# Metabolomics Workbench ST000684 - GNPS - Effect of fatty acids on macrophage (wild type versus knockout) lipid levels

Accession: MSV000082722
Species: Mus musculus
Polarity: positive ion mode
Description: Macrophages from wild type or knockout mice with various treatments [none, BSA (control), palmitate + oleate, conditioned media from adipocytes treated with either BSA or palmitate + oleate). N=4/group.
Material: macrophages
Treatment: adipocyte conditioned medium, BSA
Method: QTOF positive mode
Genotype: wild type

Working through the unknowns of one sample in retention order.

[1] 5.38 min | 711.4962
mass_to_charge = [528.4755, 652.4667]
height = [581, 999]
Ion formula probably C42H67N2O7+. This ion alone may not settle the call.
Peak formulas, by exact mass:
- 652.4667 C41H64O6+•
- 528.4755 C35H62NO2+

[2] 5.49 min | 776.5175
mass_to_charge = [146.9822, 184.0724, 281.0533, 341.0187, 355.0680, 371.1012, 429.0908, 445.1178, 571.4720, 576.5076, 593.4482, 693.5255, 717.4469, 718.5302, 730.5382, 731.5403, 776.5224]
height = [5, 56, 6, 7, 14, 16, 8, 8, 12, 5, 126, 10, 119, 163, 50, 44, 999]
Ion formula probably C42H76NNaO8P+. Likely class: Glycerophospholipids. A better scan would help confirm this.
Peak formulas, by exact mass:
- 776.5224 precursor
- 717.4469 C39H67NaO8P+ loss of C3H9N

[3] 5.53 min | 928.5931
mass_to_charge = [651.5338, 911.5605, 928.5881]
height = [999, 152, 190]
Probably PI 40:6, C49H83O13P, as [M+NH4]+.
Peak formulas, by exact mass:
- 928.5881 precursor
- 911.5605 C49H84O13P+ loss of NH3

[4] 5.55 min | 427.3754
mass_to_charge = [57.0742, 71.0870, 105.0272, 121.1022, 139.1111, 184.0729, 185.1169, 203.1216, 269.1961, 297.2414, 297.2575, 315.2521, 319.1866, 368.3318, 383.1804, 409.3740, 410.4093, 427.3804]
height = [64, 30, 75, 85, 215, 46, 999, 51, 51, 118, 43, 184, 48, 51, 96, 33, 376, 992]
C26H51O4+; most likely C26H50O4 as [M+H]+. No structure assigned. Likely class: Fatty Acyls. A better scan would help confirm this.
Peak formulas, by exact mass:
- 427.3804 precursor
- 315.2521 C18H35O4+
- 297.2414 C18H33O3+
- 185.1169 C10H17O3+
- 139.1111 C9H15O+
- 121.1022 C9H13+
Possible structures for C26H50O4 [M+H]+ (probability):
- bis (2ethylhexyl) sebacate, CCCCC(CC)COC(=O)CCCCCCCCC(=O)OCC(CC)CCCC: 0.06
- Dioctyl sebacate, CCCCCCCCOC(=O)CCCCCCCCC(=O)OCCCCCCCC: 0.05
- something else: 0.89

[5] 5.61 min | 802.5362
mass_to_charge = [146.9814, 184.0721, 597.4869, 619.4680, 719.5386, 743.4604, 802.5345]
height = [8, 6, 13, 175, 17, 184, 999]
Probably PC 36:5, C44H78NO8P, as [M+Na]+.
Peak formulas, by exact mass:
- 802.5345 precursor
- 743.4604 C41H69NaO8P+ loss of C3H9N
- 146.9814 C2H5NaO4P+

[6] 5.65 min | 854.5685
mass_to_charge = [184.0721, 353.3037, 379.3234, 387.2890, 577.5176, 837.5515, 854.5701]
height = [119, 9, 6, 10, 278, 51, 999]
Ion formula probably C43H85NO13P+.
Peak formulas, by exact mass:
- 854.5701 precursor
- 837.5515 C43H82O13P+ loss of NH3
- 577.5176 C37H69O4+
- 184.0721 C5H15NO4P+

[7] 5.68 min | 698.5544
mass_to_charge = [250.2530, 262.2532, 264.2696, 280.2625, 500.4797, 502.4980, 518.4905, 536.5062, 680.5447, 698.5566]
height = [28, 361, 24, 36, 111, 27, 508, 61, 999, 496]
Tentatively the lipid HexCer 34:2;O2 (C40H75NO8, [M+H]+).
Peak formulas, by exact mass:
- 698.5566 precursor
- 680.5447 C40H74NO7+ loss of H2O
- 536.5062 C34H66NO3+
- 518.4905 C34H64NO2+
- 262.2532 C18H32N+

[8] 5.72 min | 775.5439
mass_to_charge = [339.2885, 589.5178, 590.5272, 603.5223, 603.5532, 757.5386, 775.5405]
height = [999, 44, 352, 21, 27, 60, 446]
Ion formula probably C42H80O10P+.
Peak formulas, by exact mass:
- 775.5405 precursor
- 757.5386 C42H78O9P+ loss of H2O
- 590.5272 C38H70O4+•
- 589.5178 C38H69O4+
- 339.2885 C21H39O3+

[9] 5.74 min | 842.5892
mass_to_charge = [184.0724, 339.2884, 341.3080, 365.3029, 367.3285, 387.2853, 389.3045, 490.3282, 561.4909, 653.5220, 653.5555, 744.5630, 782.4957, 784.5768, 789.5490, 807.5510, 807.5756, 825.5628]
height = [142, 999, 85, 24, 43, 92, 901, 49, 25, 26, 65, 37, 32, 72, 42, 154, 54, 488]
Ion formula probably C46H85NO10P+.
Peak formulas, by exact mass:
- 825.5628 C46H82O10P+ loss of NH3
- 807.5510 C46H80O9P+ loss of H2O + NH3
- 490.3282 C25H49NO6P+
- 389.3045 C25H41O3+
- 339.2884 C21H39O3+
- 184.0724 C5H15NO4P+

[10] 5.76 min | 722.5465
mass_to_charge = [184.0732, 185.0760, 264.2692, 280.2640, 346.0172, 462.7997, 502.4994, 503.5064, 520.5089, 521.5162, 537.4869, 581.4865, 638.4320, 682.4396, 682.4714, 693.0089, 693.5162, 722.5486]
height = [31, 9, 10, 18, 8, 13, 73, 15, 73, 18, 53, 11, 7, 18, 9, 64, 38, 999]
Probably PC O-34:4, C42H78NO7P, as [M+H-H2O]+. A better scan would help confirm this.
Peak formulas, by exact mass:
- 722.5486 precursor
- 693.5162 C41H74O6P+ loss of CH3N
- 520.5089 C34H66NO2+
- 502.4994 C34H64NO+
- 280.2640 C18H34NO+
- 264.2692 C18H34N+
- 184.0732 C5H15NO4P+

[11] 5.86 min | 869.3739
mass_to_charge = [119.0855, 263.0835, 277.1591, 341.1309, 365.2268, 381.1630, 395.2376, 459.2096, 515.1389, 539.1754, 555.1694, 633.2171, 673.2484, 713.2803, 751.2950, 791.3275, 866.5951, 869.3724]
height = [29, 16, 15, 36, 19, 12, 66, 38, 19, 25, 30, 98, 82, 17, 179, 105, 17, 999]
Mass differences fit C6H6 to 791.3275. Small ions: 119.0855 C9H11+. Formula: undetermined. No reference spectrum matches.

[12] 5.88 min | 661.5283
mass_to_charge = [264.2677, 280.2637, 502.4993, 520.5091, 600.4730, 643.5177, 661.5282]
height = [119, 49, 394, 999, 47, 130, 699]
Probably PE-Cer 34:1;O2, C36H73N2O6P, as [M+H]+.
Peak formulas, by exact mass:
- 661.5282 precursor
- 643.5177 C36H72N2O5P+ loss of H2O
- 600.4730 C34H67NO5P+ loss of C2H7NO
- 520.5091 C34H66NO2+
- 502.4993 C34H64NO+
- 280.2637 C18H34NO+
- 264.2677 C18H34N+

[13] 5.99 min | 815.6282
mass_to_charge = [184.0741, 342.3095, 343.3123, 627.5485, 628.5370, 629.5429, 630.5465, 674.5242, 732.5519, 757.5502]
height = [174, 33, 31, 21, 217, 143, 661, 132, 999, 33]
Ion formula probably C45H88N2O8P+.
Peak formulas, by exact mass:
- 732.5519 C40H79NO8P+ loss of C5H9N
- 630.5465 C40H72NO4+
- 184.0741 C5H15NO4P+

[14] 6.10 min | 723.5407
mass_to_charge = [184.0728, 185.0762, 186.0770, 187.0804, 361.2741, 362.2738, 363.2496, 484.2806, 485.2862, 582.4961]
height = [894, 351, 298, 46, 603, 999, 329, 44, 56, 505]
Possibly a dimer of the ion at 362.2738. Candidate ion formulas, none certain: C39H77N2NaO6P+ 0.12. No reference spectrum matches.

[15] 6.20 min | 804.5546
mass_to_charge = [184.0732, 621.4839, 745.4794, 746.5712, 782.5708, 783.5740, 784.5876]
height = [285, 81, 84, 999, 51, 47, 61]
Ion formula probably C46H79NO8P+.

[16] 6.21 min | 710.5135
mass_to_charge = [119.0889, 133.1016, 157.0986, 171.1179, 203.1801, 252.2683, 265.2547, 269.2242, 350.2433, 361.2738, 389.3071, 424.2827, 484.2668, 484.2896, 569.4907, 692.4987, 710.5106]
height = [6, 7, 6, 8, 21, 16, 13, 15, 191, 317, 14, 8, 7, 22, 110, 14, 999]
Ion formula probably C40H73NO7P+.
Peak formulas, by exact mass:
- 710.5106 precursor
- 692.4987 C40H71NO6P+ loss of H2O
- 569.4907 C38H65O3+
- 361.2738 C23H37O3+
- 350.2433 C17H37NO4P+
- 269.2242 C20H29+
- 252.2683 C17H34N+
- 203.1801 C15H23+

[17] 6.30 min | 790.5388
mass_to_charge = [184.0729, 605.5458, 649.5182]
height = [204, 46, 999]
Ion formula probably C45H77NO8P+. Likely class: Glycerophospholipids.
Peak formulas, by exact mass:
- 649.5182 C43H69O4+
- 184.0729 C5H15NO4P+

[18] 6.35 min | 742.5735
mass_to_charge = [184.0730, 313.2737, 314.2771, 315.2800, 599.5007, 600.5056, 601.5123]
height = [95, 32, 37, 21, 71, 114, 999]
Ion formula probably C42H81NO7P+. A better scan would help confirm this.
Peak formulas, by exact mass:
- 599.5007 C39H67O4+
- 184.0730 C5H15NO4P+

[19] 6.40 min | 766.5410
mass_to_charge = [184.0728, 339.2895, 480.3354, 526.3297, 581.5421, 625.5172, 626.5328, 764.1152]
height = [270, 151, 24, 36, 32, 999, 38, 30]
Ion formula C43H77NO8P+; adduct and structure open.

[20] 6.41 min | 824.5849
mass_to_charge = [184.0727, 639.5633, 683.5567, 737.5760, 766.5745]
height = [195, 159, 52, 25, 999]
Ion formula probably C46H83NO9P+. A better scan would help confirm this.
Peak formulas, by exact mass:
- 766.5745 C44H81NO7P+ loss of C2H2O2
- 184.0727 C5H15NO4P+

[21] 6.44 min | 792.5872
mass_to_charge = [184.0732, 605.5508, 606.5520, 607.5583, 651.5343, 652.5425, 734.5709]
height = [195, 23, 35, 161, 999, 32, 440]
Tentatively the lipid PC O-38:6 (C46H82NO7P, [M+H]+). A better scan would help confirm this.
Peak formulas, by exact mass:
- 184.0732 C5H15NO4P+

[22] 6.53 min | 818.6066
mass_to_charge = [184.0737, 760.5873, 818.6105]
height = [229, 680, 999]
Ion formula probably C48H85NO7P+. A better scan would help confirm this.

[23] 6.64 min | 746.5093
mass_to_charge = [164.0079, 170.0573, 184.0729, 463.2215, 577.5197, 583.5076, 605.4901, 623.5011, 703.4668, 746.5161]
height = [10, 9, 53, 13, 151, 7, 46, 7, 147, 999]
Mass differences fit C2H8NO4P to 605.4901. Candidate ion formulas, none certain: C41H74NNaO7P+ 0.09. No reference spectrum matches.

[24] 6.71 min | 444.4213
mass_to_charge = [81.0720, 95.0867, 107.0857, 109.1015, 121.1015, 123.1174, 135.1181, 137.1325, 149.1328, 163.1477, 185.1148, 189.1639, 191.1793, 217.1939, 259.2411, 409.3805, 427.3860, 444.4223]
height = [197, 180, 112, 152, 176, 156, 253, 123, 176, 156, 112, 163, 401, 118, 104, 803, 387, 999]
C30H54NO+; most likely C30H50O as [M+NH4]+. No structure assigned.
Peak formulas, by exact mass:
- 444.4223 precursor
- 409.3805 C30H49+ loss of H2O + NH3
- 259.2411 C19H31+
- 217.1939 C16H25+
- 191.1793 C14H23+
- 189.1639 C14H21+
- 163.1477 C12H19+
- 149.1328 C11H17+
- 137.1325 C10H17+
- 123.1174 C9H15+
- 121.1015 C9H13+
- 109.1015 C8H13+
- 107.0857 C8H11+
- 95.0867 C7H11+

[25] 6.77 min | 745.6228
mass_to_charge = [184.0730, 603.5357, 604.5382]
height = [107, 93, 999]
Ion formula C42H86N2O6P+; adduct and structure open.
